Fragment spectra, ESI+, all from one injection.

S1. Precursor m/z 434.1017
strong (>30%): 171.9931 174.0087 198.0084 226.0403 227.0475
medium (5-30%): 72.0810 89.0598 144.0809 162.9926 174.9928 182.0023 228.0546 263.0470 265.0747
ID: Low-mass fragments fit 144.0809 C10H10N+, 89.0598 C4H9O2+, 72.0810 C4H10N+. Possible markers: 89.0598 (polyethylene glycol unit). Elutes at 1.7 min.

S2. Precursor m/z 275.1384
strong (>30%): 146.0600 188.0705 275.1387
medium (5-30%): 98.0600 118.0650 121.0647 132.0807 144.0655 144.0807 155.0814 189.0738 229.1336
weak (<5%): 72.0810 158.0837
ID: Reads as calcium adduct ion (CaC9H26NO4Na+). Confidence 0.53. Elutes at 1.7 min.

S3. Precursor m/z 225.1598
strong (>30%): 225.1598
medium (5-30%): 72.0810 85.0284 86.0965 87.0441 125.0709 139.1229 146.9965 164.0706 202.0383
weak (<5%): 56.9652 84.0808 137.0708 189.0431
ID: Best ion formula, uncertain: C12H21N2O2+. Confidence 0.57. Elutes at 1.7 min.
Peak formulas, by exact mass: 72.0810: C4H10N+ (loss of C8H11NO2); 84.0808: C5H10N+ (loss of C7H11NO2); 85.0284: C4H5O2+ (loss of C8H16N2); 86.0965: C5H12N+ (loss of C7H9NO2); 87.0441: C4H7O2+ (loss of C8H14N2); 125.0709: C6H9N2O+ (loss of C6H12O); 137.0708: C7H9N2O+ (loss of C5H12O); 139.1229: C8H15N2+ (loss of C4H6O2); 225.1598: C12H21N2O2+ precursor

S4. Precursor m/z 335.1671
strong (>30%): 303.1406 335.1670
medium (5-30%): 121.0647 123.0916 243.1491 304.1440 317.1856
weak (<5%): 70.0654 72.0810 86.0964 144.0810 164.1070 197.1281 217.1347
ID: C13H28NaO8+; most likely C13H28O8 as [M+Na]+. No structure assigned. Another ion of the same compound would help confirm this. Confidence 0.72. Elutes at 1.7 min.
Peak formulas, by exact mass: 121.0647: C8H9O+; 303.1406: C12H24NaO7+ (loss of CH4O); 335.1670: C13H28NaO8+ precursor

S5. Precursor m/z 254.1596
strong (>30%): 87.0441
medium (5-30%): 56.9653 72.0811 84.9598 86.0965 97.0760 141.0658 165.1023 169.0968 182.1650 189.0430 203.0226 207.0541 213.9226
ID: Best ion formula, uncertain: C10H24NO6+. Another ion of the same compound would help confirm this. Confidence 0.80. Elutes at 1.7 min.
Peak formulas, by exact mass: 87.0441: C4H7O2+ (loss of C6H17NO4)

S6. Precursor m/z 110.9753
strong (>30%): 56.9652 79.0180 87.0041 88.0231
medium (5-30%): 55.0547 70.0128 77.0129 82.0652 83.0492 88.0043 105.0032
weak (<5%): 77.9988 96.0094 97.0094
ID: No confident match or formula. Elutes at 1.7 min.

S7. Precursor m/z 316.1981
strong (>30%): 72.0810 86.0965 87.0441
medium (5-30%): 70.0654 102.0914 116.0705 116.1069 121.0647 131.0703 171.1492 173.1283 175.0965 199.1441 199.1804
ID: Ranked ion formulas (unconfirmed): C13H26N5O4+ (100% of fragment height). Low-mass fragments fit 171.1492 C9H19N2O+, 121.0647 C8H9O+, 116.1069 C6H14NO+, 116.0705 C5H10NO2+, 102.0914 C5H12NO+, 87.0441 C4H7O2+, 86.0965 C5H12N+, 72.0810 C4H10N+, 70.0654 C4H8N+. Possible markers: 86.0965 (leucine or isoleucine immonium). Elutes at 1.7 min.

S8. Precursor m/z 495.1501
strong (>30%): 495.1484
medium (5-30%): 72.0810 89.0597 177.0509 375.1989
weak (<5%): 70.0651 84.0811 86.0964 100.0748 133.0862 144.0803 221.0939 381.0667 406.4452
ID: Low-mass fragments fit 144.0803 C10H10N+, 89.0597 C4H9O2+, 86.0964 C5H12N+, 84.0811 C5H10N+, 72.0810 C4H10N+, 70.0651 C4H8N+. Possible markers: 89.0597 (polyethylene glycol unit), 86.0964 (leucine or isoleucine immonium), 70.0651 (proline immonium). Elutes at 1.7 min.

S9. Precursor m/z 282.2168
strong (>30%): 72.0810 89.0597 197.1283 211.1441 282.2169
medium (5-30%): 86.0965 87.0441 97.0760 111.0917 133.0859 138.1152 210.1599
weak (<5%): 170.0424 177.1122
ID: Low-mass fragments fit 111.0917 C6H11N2+, 97.0760 C5H9N2+, 89.0597 C4H9O2+, 87.0441 C4H7O2+, 86.0965 C5H12N+, 72.0810 C4H10N+. Possible markers: 89.0597 (polyethylene glycol unit), 86.0965 (leucine or isoleucine immonium). Elutes at 1.7 min.

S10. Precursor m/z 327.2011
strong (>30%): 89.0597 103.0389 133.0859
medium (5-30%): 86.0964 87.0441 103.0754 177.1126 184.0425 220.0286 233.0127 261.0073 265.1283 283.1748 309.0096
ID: Low-mass fragments fit 103.0754 C5H11O2+, 103.0389 C4H7O3+, 89.0597 C4H9O2+, 87.0441 C4H7O2+, 86.0964 C5H12N+. Possible markers: 89.0597 (polyethylene glycol unit). Elutes at 1.7 min.

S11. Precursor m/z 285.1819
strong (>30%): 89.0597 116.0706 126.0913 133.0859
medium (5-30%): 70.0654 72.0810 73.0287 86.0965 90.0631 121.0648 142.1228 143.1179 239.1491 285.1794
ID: Best ion formula, uncertain: C14H25N2O4+. Confidence 0.51. Elutes at 1.7 min.
Peak formulas, by exact mass: 70.0654: C4H8N+; 72.0810: C4H10N+; 73.0287: C3H5O2+; 86.0965: C5H12N+ (loss of C9H13NO4); 116.0706: C5H10NO2+ (loss of C9H15NO2); 121.0648: C8H9O+ (loss of C6H16N2O3); 126.0913: C7H12NO+ (loss of C7H13NO3); 142.1228: C8H16NO+ (loss of C6H9NO3); 143.1179: C7H15N2O+ (loss of C7H10O3); 285.1794: C14H25N2O4+ precursor

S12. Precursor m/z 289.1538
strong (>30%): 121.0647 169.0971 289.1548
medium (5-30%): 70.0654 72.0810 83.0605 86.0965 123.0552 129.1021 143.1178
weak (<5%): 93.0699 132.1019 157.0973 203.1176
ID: Ranked ion formulas (unconfirmed): C16H21N2O3+ (97% of fragment height). The first would be C16H20N2O3 as [M+H]+. Under C16H21N2O3+: fragment formulas: 203.1176 C12H15N2O+, 169.0971 C8H13N2O2+, 157.0973 C7H13N2O2+, 143.1178 C7H15N2O+, 132.1019 C6H14NO2+, 129.1021 C6H13N2O+, 123.0552 C6H7N2O+, 121.0647 C8H9O+, 93.0699 C7H9+, 86.0965 C5H12N+, 83.0605 C4H7N2+, 72.0810 C4H10N+, 70.0654 C4H8N+. Elutes at 1.8 min.

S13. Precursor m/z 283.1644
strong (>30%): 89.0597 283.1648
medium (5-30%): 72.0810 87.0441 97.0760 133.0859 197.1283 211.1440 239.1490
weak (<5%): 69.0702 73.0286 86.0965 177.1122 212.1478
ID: Ranked ion formulas (unconfirmed): C14H23N2O4+ (83% of fragment height). The first would be C14H22N2O4 as [M+H]+. Under C14H23N2O4+: fragments: 211.1440 C11H19N2O2+, 197.1283 C10H17N2O2+, 97.0760 C5H9N2+, 87.0441 C4H7O2+, 86.0965 C5H12N+, 73.0286 C3H5O2+, 72.0810 C4H10N+, 69.0702 C5H9+. Elutes at 1.8 min.

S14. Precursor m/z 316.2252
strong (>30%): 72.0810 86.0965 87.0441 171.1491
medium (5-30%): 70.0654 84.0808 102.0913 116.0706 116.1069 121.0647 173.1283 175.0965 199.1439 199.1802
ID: Low-mass fragments fit 116.1069 C6H14NO+, 116.0706 C5H10NO2+, 102.0913 C5H12NO+, 87.0441 C4H7O2+, 86.0965 C5H12N+, 84.0808 C5H10N+, 72.0810 C4H10N+, 70.0654 C4H8N+. Possible markers: 86.0965 (leucine or isoleucine immonium). Elutes at 1.8 min.

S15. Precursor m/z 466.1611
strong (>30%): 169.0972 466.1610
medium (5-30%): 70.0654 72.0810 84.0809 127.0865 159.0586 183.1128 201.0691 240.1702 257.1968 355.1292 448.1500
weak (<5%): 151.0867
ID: Ranked ion formulas (unconfirmed): C24H24N3O7+ (87% of fragment height); C25H28N3O2S2+ (91% of fragment height); C19H29N3NaO7S+ (91% of fragment height). The first would be C24H23N3O7 as [M+H]+. Under C24H24N3O7+: assigned ions: 448.1500 C24H22N3O6+, 355.1292 C19H19N2O5+, 201.0691 C16H9+, 183.1128 C9H15N2O2+, 169.0972 C8H13N2O2+, 151.0867 C8H11N2O+, 127.0865 C6H11N2O+, 84.0809 C5H10N+, 72.0810 C4H10N+, 70.0654 C4H8N+. Elutes at 1.8 min.

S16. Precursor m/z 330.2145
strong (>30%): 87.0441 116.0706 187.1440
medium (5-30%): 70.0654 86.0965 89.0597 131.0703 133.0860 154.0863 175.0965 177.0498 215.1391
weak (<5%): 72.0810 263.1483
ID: Low-mass fragments fit 154.0863 C8H12NO2+, 116.0706 C5H10NO2+, 89.0597 C4H9O2+, 87.0441 C4H7O2+, 86.0965 C5H12N+, 70.0654 C4H8N+. Possible markers: 89.0597 (polyethylene glycol unit). Elutes at 1.8 min.

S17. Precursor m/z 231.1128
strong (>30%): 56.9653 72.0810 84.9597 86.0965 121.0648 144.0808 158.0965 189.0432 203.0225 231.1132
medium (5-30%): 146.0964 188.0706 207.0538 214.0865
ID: Likely Tetrahydroharman-3-carboxylic acid, CC1NC(C(=O)O)Cc2c1[nH]c1ccccc21 (C13H14N2O2, [M+H]+). Confidence 0.76. Elutes at 1.8 min.
Peak formulas, by exact mass: 72.0810: C4H10N+ (loss of C9H5NO2); 121.0648: C8H9O+ (loss of C5H6N2O); 144.0808: C10H10N+ (loss of C3H5NO2); 146.0964: C10H12N+ (loss of C3H3NO2); 158.0965: C11H12N+ (loss of C2H3NO2); 188.0706: C11H10NO2+ (loss of C2H5N); 214.0865: C13H12NO2+ (loss of NH3); 231.1132: C13H15N2O2+ precursor
Ranked candidates for C13H14N2O2 [M+H]+: 0.76 Tetrahydroharman-3-carboxylic acid, CC1NC(C(=O)O)Cc2c1[nH]c1ccccc21; 0.06 CC1NCC(C(=O)O)c2c1[nH]c1ccccc21; 0.04 CC1c2c([nH]c3ccccc23)CNC1C(=O)O; 0.14 none of these

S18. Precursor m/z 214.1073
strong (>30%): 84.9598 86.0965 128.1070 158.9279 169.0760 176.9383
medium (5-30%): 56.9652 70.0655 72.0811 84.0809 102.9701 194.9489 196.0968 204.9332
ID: Best ion formula, uncertain: C10H16NO4+. Much of the strong signal is not assigned to this ion. Elutes at 1.8 min.

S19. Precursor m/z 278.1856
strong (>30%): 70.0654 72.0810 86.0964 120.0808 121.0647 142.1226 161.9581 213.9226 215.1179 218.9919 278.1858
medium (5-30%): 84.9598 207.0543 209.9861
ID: Best ion formula, uncertain: C15H24N3O2+. A better scan would help confirm this. Confidence 0.81. Elutes at 1.8 min.
Peak formulas, by exact mass: 70.0654: C4H8N+; 72.0810: C4H10N+; 86.0964: C5H12N+ (loss of C10H12N2O2); 120.0808: C8H10N+ (loss of C7H14N2O2); 121.0647: C8H9O+ (loss of C7H15N3O); 142.1226: C8H16NO+ (loss of C7H8N2O); 215.1179: C13H15N2O+ (loss of C2H9NO); 278.1858: C15H24N3O2+ precursor

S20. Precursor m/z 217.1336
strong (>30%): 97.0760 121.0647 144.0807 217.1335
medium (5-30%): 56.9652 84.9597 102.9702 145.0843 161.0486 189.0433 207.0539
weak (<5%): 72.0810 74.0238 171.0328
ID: Best ion formula, uncertain: C13H17N2O+. A better scan would help confirm this. Confidence 0.69. Elutes at 1.8 min.
Peak formulas, by exact mass: 97.0760: C5H9N2+ (loss of C8H8O); 121.0647: C8H9O+ (loss of C5H8N2); 144.0807: C10H10N+ (loss of C3H7NO); 217.1335: C13H17N2O+ precursor

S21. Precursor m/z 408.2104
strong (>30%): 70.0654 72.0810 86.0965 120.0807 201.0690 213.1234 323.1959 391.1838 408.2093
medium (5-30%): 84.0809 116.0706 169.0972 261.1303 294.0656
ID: Best ion formula, uncertain: C18H31N3NaO6+. Another ion of the same compound would help confirm this. Confidence 0.73. Elutes at 1.8 min.
Peak formulas, by exact mass: 70.0654: C4H8N+; 72.0810: C4H10N+; 84.0809: C5H10N+; 86.0965: C5H12N+; 116.0706: C5H10NO2+; 120.0807: C8H10N+; 169.0972: C8H13N2O2+; 201.0690: C16H9+; 213.1234: C10H17N2O3+ (loss of C8H14NNaO3); 261.1303: C10H22NaO6+ (loss of C8H9N3); 323.1959: C17H27N2O4+ (loss of CH4NNaO2); 391.1838: C18H28N2NaO6+ (loss of NH3); 408.2093: C18H31N3NaO6+ precursor

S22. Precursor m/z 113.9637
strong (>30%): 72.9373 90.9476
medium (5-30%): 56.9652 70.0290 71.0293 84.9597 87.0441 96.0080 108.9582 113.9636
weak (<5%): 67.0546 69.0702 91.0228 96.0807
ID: Reads as iron adduct ion (FeC2H4NO+). Confidence 0.97. Elutes at 1.8 min.

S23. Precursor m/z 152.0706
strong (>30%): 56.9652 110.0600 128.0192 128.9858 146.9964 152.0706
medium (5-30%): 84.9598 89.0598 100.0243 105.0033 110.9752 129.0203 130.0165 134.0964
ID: C8H10NO2+; most likely C8H9NO2 as [M+H]+. No structure assigned. Much of the strong signal is not assigned to this ion. Elutes at 1.8 min.

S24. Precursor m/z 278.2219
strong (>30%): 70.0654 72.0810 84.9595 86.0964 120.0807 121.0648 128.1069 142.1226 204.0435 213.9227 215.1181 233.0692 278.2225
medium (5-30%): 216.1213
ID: Ranked ion formulas (unconfirmed): C16H28N3O+ (63% of fragment height). Low-mass fragments fit 142.1226 C8H16NO+, 128.1069 C7H14NO+, 121.0648 C8H9O+, 120.0807 C8H10N+, 86.0964 C5H12N+, 72.0810 C4H10N+, 70.0654 C4H8N+. Possible markers: 120.0807 (phenylalanine immonium), 86.0964 (leucine or isoleucine immonium), 70.0654 (proline immonium). Elutes at 1.8 min.

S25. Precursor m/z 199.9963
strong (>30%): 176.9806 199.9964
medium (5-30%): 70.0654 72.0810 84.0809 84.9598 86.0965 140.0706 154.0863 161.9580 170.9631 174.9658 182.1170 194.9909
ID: Reads as inorganic or metal-containing ion. Confidence 0.80. Elutes at 1.8 min.

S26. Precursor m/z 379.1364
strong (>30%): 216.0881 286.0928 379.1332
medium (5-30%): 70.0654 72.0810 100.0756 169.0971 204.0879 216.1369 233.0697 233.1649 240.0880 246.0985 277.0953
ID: Low-mass fragments fit 169.0971 C8H13N2O2+, 100.0756 C5H10NO+, 72.0810 C4H10N+, 70.0654 C4H8N+. Elutes at 1.8 min.

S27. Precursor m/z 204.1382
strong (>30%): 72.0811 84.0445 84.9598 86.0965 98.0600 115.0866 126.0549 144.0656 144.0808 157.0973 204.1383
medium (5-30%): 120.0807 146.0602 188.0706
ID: Best ion formula, uncertain: C13H18NO+. Elutes at 1.8 min.

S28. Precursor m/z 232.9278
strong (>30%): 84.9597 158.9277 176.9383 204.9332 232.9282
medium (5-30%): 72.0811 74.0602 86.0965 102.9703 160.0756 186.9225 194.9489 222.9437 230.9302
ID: Reads as inorganic or metal-containing ion. Confidence 0.80. Elutes at 1.8 min.

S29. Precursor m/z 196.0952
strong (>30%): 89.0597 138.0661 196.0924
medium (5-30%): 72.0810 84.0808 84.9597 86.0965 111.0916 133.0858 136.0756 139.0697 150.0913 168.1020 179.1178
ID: Best ion formula, uncertain: C8H15NNaO3+. Another ion of the same compound would help confirm this. Elutes at 1.8 min.

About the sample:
Sample origin: Homo sapiens
Mass spectrometer: Q Exactive
Study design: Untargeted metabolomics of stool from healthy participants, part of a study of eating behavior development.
Sample metadata: extract: ethanol-water (9:1); method: C18 RP-UHPLC, Q Exactive, positive mode; clinical group: healthy; material: stool
Dataset: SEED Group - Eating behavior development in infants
Keywords: Metabolomics
